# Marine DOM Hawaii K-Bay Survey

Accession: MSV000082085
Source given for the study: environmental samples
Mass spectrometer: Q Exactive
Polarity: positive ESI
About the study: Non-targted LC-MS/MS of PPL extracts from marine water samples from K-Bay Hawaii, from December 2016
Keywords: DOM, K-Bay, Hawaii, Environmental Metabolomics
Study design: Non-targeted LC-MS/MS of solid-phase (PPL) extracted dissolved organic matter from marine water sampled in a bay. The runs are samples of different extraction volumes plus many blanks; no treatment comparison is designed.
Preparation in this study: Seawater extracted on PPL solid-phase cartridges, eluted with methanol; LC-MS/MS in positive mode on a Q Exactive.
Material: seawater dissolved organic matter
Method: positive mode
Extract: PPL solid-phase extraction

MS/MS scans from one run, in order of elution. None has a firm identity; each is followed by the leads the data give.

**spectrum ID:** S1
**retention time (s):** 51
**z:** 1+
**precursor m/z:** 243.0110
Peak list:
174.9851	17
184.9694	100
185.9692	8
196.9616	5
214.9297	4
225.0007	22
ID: Likely inorganic or metal-containing ion.

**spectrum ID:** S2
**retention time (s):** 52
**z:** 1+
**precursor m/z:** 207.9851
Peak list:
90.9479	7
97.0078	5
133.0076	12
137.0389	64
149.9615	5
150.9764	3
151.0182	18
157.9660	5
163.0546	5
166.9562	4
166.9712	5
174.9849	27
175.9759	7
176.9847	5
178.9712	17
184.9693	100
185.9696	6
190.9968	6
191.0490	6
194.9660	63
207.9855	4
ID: Likely inorganic or metal-containing ion.

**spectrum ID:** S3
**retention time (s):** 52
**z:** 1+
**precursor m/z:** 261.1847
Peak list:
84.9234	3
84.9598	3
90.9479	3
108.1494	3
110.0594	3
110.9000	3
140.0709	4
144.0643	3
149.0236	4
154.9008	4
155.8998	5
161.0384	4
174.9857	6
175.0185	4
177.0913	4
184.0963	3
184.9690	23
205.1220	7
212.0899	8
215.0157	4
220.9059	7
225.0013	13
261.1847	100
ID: Mass differences fit C4H8 to 205.1220. Best ion formula, uncertain: C17H25O2+. This scan alone may not settle the call.

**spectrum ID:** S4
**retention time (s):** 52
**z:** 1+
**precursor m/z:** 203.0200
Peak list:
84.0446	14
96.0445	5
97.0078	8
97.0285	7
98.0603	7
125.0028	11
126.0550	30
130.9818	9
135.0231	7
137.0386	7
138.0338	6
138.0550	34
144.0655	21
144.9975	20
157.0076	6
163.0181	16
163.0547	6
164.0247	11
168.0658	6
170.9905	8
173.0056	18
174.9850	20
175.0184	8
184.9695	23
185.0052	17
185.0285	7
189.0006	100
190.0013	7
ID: Reads as calcium adduct ion (CaC10H11S+). This scan alone may not settle the call.

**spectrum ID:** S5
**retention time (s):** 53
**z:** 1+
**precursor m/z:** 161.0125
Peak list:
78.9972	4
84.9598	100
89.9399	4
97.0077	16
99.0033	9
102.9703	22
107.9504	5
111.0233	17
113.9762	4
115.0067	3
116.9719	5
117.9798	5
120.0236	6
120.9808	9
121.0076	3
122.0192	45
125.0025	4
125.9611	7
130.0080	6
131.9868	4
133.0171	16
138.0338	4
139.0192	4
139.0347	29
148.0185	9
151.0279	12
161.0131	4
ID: Reads as calcium adduct ion (CaC4H9O4+). This scan alone may not settle the call.

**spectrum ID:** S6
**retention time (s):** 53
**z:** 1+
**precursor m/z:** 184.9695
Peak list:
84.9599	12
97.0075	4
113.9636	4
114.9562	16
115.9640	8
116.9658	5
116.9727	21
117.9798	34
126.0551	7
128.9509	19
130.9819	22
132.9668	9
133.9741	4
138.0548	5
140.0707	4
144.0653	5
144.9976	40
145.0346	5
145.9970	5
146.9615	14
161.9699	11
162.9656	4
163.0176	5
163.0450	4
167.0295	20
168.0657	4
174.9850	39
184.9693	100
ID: Likely inorganic or metal-containing ion.

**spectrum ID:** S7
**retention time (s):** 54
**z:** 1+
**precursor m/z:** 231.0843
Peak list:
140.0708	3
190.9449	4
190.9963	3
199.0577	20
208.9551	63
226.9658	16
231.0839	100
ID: Reads as calcium adduct ion (CaC8H19N2OS+).

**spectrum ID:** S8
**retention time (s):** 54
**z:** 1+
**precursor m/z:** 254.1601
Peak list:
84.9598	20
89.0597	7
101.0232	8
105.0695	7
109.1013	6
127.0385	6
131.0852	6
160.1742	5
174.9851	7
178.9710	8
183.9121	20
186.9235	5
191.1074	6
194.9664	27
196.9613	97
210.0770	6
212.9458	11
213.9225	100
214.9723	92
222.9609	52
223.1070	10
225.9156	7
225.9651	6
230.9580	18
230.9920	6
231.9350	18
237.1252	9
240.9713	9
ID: Likely inorganic or metal-containing ion. This scan alone may not settle the call.

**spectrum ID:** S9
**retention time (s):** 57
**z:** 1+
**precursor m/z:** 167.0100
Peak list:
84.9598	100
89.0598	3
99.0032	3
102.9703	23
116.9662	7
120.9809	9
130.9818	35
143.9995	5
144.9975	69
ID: Likely inorganic or metal-containing ion.

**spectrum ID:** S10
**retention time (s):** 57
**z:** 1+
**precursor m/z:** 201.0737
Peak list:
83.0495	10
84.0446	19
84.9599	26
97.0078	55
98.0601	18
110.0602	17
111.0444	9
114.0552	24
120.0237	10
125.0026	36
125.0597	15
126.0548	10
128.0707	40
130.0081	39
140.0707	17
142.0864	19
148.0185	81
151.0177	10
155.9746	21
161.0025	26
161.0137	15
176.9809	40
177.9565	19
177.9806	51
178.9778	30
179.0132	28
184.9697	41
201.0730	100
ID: Small ions: 84.0446 C4H6NO+.

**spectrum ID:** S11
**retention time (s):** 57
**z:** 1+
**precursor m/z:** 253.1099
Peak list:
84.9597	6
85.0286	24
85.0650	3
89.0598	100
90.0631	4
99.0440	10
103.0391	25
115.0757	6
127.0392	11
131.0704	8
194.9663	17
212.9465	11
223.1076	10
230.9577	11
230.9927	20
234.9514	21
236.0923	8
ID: Small ions: 103.0391 C4H7O3+, 89.0598 C4H9O2+.

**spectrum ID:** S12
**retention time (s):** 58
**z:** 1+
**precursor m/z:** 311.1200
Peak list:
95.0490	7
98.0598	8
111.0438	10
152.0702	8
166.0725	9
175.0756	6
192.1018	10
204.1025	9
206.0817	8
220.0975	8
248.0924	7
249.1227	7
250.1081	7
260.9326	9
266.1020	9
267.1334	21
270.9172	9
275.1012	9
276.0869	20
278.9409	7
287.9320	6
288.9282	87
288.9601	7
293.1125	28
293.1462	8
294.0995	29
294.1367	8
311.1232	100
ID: No confident match or formula.

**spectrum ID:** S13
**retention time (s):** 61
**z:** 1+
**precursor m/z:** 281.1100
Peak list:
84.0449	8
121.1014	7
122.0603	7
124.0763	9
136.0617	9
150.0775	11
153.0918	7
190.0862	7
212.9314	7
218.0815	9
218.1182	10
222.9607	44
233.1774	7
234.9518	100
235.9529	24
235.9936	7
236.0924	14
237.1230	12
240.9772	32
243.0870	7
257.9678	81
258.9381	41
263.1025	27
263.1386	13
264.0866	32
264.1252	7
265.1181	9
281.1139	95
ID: Small ions: 124.0763 C7H10NO+, 84.0449 C4H6NO+.

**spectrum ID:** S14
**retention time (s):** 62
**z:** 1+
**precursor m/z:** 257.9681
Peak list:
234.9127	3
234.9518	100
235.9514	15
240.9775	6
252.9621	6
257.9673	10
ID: Likely inorganic or metal-containing ion.

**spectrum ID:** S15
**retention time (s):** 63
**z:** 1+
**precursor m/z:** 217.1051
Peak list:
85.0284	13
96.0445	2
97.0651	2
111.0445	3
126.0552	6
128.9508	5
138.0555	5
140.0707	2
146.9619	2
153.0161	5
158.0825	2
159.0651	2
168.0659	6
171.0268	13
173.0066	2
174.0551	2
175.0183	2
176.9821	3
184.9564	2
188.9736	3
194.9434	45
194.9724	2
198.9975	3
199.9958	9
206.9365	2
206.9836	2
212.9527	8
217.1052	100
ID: Likely inorganic or metal-containing ion. This scan alone may not settle the call.

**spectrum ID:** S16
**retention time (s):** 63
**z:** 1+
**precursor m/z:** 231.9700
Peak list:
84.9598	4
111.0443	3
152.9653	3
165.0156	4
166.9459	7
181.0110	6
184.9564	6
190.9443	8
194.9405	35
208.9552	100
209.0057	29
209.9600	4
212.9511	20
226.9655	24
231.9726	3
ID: Likely inorganic or metal-containing ion.

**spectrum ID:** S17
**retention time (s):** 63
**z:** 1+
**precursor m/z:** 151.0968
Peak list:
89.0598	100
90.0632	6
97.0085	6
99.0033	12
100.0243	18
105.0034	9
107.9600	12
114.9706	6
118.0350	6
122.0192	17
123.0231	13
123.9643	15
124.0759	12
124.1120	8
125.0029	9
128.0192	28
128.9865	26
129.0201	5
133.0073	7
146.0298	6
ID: Best ion formula, uncertain: C6H15O4+. This spectrum alone may not be enough to confirm it. Much of the strong signal is not assigned to this ion.

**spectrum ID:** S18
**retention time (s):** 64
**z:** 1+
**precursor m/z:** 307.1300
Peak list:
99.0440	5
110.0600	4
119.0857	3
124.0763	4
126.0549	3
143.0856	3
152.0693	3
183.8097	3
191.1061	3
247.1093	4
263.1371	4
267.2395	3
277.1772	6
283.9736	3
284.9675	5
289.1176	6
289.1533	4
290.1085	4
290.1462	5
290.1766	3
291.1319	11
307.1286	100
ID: Mass differences fit C2H4O2 to 247.1093. Small ions: 143.0856 C11H11+, 124.0763 C7H10NO+, 119.0857 C9H11+.

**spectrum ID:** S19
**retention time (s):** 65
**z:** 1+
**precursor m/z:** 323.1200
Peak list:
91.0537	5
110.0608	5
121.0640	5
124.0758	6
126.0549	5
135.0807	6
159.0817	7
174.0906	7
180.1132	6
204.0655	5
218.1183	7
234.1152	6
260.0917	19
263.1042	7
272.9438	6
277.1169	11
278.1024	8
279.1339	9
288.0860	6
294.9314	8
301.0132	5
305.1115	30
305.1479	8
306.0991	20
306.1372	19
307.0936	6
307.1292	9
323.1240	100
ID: Small ions: 110.0608 C6H8NO+, 91.0537 C7H7+.
